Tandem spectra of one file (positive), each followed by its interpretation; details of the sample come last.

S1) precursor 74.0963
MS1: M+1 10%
74.0964 100 C4H12N+ precursor
47.3049 2
46.0651 11 C2H8N+ loss of C2H4
ID: The ion is C4H12N+. This scan alone may not settle the call. (p = 0.98). It comes off at 1.5 min. Collision energy 50.

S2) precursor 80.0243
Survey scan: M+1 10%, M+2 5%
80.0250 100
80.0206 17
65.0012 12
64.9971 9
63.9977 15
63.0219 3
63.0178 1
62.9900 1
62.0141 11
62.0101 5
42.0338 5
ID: The ion is C2H7OS+. The selected precursor is its M+1 isotope peak. It comes off at 1.6 min. Collision energy 50.

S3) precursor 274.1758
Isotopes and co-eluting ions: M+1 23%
193.8643 14
157.9926 16
115.0869 32 C5H11N2O+ loss of C7H13NO3
85.0285 29 C4H5O2+ loss of C8H19N3O2
72.0809 100 C4H10N+
64.9880 14
ID: Tentative composition C12H24N3O4+. (p = 0.57). It comes off at 1.5 min. Collision energy 50.

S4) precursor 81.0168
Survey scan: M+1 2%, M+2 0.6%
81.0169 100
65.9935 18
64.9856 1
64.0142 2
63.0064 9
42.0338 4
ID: Precursor loses H2O to 63.0064. Fragments with one fitting formula: 42.0338 C2H4N+. No formula scored well. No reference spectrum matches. It comes off at 1.6 min. Collision energy 50.

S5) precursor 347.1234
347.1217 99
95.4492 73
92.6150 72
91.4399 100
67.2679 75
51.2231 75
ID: The ion is C17H19N2O6+. This scan alone may not settle the call. Much of the strong signal is not assigned to this ion. It comes off at 1.6 min. Collision energy 50.

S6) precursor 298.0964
136.0619 100 C5H6N5+ loss of C6H10O3S
110.9854 11
69.9754 11 C2NS+
66.8902 13
61.0107 15 C2H5S+
59.0393 11
57.0698 13 C4H9+
ID: [M+H]+ of C11H15N5O3S; best candidate, uncertain: 5'-methylthioadenosine, CSCC1OC(n2cnc3c(N)ncnc32)C(O)C1O. (p = 0.61). It comes off at 1.6 min. Collision energy 50.
Chance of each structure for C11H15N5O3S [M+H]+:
- 5'-methylthioadenosine, CSCC1OC(n2cnc3c(N)ncnc32)C(O)C1O 61%
- CSC1C(O)C(CO)OC1n1cnc2c(N)ncnc21 4%
- something else 35%

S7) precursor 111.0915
111.0915 100 C6H11N2+ precursor
70.0652 17 C4H8N+ loss of C2H3N
49.4575 8
ID: The ion is C6H11N2+. This scan alone may not settle the call. (p = 0.97). It comes off at 1.6 min. Collision energy 50.

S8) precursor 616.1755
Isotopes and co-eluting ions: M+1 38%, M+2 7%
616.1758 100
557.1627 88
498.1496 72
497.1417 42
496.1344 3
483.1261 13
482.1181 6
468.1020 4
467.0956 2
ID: Candidate ion formulas, none certain: C28H30N3O13+ (100% of fragment height). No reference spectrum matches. It comes off at 1.5 min. Collision energy 50.

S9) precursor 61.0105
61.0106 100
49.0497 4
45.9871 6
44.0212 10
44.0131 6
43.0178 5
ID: Tentative composition C2H5S+. This ion alone may not settle the call. It comes off at 1.5 min. Collision energy 50.

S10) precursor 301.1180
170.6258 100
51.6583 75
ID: The ion is C16H17N2O4+. This scan alone may not settle the call. Much of the strong signal is not assigned to this ion. It comes off at 1.6 min. Collision energy 50.

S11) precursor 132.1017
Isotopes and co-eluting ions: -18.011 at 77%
132.1022 7 C6H14NO2+ precursor
122.1518 5
86.0963 100 C5H12N+ loss of CH2O2
69.0701 7 C5H9+ loss of CH5NO2
53.0402 6
44.0494 9 C2H6N+ loss of C4H8O2
43.0542 5 C3H7+ loss of C3H7NO2
ID: [M+H]+ of C6H13NO2; probably Leucine, CC(C)CC(N)C(=O)O or a near isomer. (p = 0.82). It comes off at 1.5 min. Collision energy 50.
Chance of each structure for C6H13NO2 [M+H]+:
- Leucine, CC(C)CC(N)C(=O)O 82%
- something else 18%

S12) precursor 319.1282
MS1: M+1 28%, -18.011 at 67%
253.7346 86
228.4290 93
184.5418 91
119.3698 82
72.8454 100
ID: The ion is C16H19N2O5+. This scan alone may not settle the call. Much of the strong signal is not assigned to this ion. It comes off at 1.6 min. Collision energy 50.

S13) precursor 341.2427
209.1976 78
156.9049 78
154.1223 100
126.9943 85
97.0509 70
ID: Tentative composition C18H33N2O4+. This scan alone may not settle the call. It comes off at 1.6 min. Collision energy 50.

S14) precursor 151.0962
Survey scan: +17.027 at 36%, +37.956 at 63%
113.5028 23
52.6810 21
50.9566 24
45.0335 100 C2H5O+ loss of C4H10O3
ID: Likely Triethylene glycol, OCCOCCOCCO (C6H14O4, [M+H]+). Likely class: Organooxygen compounds. This scan alone may not settle the call. (p = 0.72). It comes off at 1.6 min. Collision energy 50.
Chance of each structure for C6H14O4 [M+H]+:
- Triethylene glycol, OCCOCCOCCO 72%
- something else 28%

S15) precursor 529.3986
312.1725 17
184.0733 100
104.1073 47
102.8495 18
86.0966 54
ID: Fragments with one fitting formula: 104.1073 C5H14NO+, 86.0966 C5H12N+. No formula scored well. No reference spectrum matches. It comes off at 1.6 min. Collision energy 50.

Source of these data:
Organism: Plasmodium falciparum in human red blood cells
MS platform: Thermo Orbitrap Exploris 240
Health: infected
Time: 12 h
Material: red blood cells
Strain: PfD7-GFP
Treatment: vehicle (DMSO)
This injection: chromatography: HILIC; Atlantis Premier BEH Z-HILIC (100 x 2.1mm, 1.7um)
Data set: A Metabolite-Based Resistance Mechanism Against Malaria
